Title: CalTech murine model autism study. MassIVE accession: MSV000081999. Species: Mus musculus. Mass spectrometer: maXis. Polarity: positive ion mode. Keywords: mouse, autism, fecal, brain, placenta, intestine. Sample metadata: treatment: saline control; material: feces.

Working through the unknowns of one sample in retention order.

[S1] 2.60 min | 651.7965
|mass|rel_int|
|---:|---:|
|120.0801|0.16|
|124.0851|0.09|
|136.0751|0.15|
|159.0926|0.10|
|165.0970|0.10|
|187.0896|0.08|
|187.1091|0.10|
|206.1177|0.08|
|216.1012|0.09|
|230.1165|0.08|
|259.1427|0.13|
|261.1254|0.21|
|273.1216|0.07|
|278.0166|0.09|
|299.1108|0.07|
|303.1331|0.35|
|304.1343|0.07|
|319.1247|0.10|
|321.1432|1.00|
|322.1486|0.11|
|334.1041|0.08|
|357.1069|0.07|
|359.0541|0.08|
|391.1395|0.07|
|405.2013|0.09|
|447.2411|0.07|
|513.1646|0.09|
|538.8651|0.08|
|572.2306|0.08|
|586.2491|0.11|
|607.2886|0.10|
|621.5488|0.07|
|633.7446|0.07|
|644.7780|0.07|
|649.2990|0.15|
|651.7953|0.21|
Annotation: By mass alone: 136.0751 C8H10NO+, 120.0801 C8H10N+.

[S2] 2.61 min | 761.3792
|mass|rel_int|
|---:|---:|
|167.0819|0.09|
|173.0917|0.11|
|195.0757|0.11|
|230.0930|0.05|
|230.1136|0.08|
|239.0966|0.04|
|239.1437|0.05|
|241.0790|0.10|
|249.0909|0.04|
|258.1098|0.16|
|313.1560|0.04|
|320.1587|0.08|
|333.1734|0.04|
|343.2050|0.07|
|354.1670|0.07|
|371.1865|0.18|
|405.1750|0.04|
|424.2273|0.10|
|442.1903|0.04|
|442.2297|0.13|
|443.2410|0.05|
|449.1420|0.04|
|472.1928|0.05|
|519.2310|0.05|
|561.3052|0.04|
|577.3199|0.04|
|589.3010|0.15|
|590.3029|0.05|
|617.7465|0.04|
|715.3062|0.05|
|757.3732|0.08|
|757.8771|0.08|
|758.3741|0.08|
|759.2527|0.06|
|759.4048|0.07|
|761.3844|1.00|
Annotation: Ion C35H53N8O11+, likely [M+H]+ of C35H52N8O11; structure open. This scan alone may not settle the call. Estimated probability 0.74.
Fragment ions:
761.3844 = precursor
589.3010 = C33H41N4O6+
449.1420 = C22H25O10+
333.1734 = C11H23N7O5+•
320.1587 = C16H22N3O4+
258.1098 = C13H14N4O2+•
249.0909 = C17H13O2+
230.0930 = C14H14O3+•
195.0757 = C9H11N2O3+
173.0917 = C7H13N2O3+

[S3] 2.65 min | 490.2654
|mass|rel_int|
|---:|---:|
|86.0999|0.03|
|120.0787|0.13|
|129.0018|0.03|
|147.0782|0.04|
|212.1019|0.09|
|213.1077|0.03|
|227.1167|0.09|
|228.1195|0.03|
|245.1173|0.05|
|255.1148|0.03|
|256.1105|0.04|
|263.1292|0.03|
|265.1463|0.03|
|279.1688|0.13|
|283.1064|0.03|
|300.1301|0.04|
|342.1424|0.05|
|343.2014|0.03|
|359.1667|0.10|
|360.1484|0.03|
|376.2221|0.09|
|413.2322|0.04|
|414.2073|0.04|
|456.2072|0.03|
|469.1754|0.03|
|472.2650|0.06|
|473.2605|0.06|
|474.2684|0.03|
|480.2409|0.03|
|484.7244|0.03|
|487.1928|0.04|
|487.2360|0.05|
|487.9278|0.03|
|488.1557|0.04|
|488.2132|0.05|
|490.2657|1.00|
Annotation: Tentative composition C24H36N5O6+. The call may need more than this one scan.

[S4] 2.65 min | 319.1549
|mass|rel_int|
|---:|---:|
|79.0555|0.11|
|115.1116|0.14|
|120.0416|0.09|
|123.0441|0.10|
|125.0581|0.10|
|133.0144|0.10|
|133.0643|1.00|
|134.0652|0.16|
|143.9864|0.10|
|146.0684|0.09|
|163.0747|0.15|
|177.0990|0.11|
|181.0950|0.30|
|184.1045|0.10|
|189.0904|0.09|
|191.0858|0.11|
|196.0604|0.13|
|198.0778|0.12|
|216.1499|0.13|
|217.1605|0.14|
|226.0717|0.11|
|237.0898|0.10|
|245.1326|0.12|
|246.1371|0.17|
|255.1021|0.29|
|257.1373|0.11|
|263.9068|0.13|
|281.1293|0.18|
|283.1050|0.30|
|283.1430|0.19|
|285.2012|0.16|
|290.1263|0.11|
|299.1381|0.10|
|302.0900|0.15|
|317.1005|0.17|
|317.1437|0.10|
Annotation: By mass alone: 123.0441 C7H7O2+, 115.1116 C7H15O+.

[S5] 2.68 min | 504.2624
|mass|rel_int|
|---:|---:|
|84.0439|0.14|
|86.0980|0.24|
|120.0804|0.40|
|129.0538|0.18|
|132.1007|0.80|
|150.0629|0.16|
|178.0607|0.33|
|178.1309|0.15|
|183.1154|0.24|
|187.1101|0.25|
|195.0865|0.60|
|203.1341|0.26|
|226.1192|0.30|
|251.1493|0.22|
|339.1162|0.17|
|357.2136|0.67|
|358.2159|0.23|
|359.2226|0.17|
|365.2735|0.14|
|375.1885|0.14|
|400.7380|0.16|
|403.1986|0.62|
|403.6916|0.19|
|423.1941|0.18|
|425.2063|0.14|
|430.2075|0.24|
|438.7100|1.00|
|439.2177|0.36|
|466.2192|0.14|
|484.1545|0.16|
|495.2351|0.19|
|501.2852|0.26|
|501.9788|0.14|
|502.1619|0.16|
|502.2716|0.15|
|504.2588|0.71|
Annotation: By mass alone: 129.0538 C6H9O3+, 120.0804 C8H10N+, 84.0439 C4H6NO+.

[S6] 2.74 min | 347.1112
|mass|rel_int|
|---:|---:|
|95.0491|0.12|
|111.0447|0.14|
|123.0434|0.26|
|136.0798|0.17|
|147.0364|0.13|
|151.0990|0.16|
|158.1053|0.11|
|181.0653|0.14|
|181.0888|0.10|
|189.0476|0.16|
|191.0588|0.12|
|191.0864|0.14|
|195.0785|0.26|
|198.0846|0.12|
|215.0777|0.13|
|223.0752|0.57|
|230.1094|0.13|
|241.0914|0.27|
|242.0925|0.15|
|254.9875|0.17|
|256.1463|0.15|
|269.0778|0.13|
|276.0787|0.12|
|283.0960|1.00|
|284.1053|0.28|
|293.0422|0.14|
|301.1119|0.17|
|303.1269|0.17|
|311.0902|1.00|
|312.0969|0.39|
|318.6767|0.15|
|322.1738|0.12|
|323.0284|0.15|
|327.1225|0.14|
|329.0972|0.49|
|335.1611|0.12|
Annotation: Ion C18H19O7+, likely [M+H]+ of C18H18O7; structure open.

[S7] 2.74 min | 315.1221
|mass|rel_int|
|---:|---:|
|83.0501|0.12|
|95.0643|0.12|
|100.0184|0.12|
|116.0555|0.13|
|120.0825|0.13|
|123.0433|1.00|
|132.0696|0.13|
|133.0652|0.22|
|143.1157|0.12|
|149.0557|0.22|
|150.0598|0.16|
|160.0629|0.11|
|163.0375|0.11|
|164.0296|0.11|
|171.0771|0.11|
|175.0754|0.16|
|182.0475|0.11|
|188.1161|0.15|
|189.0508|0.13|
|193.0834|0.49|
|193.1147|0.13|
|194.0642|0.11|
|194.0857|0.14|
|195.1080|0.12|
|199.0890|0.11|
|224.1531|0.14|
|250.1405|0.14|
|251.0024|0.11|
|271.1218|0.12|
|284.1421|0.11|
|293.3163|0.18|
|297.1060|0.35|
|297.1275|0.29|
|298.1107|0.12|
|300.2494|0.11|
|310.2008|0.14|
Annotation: By mass alone: 123.0433 C7H7O2+.

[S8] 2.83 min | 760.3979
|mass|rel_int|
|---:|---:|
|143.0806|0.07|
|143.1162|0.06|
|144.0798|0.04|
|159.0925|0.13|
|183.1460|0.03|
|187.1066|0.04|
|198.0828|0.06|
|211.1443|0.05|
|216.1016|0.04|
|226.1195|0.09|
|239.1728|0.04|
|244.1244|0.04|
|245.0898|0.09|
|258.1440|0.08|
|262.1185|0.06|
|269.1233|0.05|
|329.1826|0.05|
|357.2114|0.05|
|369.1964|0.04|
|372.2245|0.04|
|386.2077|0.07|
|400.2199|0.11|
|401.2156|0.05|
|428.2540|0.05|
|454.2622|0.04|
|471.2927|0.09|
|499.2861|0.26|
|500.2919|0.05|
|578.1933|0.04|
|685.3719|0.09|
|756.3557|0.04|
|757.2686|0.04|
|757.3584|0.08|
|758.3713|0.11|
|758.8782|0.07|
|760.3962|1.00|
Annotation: By mass alone: 144.0798 C10H10N+, 143.0806 C6H11N2O2+.

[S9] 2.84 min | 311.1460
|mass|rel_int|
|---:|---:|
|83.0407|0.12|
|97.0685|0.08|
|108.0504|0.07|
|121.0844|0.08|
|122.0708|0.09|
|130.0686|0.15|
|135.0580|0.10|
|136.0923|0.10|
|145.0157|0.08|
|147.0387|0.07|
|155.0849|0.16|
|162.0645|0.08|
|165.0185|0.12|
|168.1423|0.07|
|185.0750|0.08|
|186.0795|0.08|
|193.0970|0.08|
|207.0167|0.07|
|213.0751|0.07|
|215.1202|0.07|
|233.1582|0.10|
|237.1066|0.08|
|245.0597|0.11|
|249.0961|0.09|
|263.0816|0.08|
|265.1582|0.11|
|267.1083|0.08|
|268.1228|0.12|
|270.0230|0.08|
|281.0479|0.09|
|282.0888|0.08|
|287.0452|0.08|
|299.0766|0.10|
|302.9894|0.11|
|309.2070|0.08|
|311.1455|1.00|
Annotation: Tentative composition C14H24NaO6+. Another ion of the same compound would help confirm this.

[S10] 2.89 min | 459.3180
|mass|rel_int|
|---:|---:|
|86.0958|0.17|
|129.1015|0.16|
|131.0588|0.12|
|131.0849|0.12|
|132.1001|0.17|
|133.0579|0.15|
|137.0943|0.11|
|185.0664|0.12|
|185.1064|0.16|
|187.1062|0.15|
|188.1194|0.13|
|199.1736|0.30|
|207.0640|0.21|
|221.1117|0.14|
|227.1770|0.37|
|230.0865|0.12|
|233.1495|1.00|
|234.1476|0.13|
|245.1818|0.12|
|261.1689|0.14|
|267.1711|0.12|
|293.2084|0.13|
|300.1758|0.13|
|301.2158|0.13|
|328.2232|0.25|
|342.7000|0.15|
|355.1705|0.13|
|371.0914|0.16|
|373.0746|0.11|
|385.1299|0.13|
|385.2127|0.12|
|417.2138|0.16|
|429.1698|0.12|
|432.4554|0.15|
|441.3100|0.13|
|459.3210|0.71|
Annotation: By mass alone: 131.0849 C10H11+, 129.1015 C6H13N2O+, 86.0958 C5H12N+.

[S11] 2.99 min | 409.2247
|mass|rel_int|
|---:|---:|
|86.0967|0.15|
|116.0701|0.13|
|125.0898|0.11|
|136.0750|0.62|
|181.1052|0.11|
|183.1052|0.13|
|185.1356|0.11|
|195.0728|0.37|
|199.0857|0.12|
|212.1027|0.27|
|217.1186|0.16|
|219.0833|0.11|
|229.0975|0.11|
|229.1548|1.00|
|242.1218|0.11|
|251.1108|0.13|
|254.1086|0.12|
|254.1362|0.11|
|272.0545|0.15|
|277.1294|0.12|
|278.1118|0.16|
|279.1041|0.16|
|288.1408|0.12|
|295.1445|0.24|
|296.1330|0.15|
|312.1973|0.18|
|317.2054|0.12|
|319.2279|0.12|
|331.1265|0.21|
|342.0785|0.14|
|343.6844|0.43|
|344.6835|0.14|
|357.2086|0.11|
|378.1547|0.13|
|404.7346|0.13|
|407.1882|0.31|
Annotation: By mass alone: 136.0750 C8H10NO+, 116.0701 C5H10NO2+, 86.0967 C5H12N+.

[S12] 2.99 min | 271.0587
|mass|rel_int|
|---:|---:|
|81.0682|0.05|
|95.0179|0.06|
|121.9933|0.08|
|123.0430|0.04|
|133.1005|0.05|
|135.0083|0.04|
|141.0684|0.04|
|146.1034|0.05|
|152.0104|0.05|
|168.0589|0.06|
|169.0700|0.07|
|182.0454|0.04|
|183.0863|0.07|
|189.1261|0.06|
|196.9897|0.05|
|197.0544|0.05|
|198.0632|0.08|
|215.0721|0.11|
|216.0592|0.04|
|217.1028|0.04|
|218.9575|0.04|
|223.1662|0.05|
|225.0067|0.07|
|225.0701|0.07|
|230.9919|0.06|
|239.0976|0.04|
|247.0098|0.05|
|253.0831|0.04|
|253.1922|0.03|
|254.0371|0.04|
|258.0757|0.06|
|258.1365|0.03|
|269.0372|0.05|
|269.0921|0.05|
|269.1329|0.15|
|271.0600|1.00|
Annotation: Tentative composition C15H11O5+. This scan alone may not settle the call.

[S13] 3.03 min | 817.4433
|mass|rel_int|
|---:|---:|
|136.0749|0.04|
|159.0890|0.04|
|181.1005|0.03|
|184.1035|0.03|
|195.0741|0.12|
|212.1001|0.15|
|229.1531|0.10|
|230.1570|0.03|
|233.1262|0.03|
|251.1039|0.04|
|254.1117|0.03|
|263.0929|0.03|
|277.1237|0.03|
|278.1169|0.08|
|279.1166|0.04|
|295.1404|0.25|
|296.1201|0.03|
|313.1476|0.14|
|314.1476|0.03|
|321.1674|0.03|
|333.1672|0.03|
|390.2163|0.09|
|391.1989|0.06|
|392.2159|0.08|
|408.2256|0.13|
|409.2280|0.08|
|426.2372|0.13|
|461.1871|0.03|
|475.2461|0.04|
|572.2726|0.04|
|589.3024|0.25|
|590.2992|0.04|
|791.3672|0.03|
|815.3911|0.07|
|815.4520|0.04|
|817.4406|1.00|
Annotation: Tentative composition C39H61N8O11+. Estimated probability 0.65.
Fragment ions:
817.4406 = precursor
572.2726 = C30H40N2O9+•
408.2256 = C24H30N3O3+
392.2159 = C20H30N3O5+
390.2163 = C24H28N3O2+
321.1674 = C18H25O5+
313.1476 = C12H25O9+
295.1404 = C14H15N8+
278.1169 = C18H16NO2+
277.1237 = C8H17N6O5+
254.1117 = C11H16N3O4+
233.1262 = C11H15N5O+•
229.1531 = C11H21N2O3+
195.0741 = C7H9N5O2+•
181.1005 = C14H13+
136.0749 = C8H10NO+

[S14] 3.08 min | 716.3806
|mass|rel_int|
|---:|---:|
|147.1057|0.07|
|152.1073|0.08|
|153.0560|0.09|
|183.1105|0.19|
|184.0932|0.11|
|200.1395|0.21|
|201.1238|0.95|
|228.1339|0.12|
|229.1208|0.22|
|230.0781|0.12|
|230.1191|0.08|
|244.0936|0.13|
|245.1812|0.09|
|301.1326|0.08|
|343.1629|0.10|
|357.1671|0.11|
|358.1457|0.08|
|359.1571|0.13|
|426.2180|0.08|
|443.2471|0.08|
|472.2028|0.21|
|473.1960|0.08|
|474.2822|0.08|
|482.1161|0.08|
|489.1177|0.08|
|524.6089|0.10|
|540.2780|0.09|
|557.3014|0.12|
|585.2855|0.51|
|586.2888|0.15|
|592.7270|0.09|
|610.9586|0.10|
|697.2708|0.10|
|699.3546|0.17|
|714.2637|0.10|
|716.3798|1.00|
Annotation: Losses from the precursor: NH3 to 699.3546.

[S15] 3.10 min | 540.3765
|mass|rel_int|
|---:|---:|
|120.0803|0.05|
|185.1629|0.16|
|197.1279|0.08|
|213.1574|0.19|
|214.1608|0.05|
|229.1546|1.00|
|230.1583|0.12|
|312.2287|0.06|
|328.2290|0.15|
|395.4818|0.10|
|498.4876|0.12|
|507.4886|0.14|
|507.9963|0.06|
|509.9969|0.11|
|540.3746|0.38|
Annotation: Ion C27H50N5O6+, likely [M+H]+ of C27H49N5O6; structure open. This scan alone may not settle the call. Estimated probability 0.74.
Fragment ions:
540.3746 = precursor
229.1546 = C11H21N2O3+
197.1279 = C10H17N2O2+
120.0803 = C8H10N+

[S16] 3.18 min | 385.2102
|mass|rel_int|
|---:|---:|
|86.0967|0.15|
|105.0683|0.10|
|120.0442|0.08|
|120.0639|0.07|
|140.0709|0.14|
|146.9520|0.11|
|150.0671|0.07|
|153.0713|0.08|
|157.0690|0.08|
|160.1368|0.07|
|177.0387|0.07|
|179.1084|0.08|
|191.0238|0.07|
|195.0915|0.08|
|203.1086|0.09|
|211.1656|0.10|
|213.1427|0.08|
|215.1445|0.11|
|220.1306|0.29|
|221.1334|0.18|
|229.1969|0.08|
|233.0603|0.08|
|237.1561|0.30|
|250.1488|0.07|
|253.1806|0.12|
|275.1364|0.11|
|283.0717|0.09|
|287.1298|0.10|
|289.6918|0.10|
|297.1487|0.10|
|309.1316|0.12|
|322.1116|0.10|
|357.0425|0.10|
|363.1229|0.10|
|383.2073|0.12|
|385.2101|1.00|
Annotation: Tentative composition C22H29N2O4+. This scan alone may not settle the call.
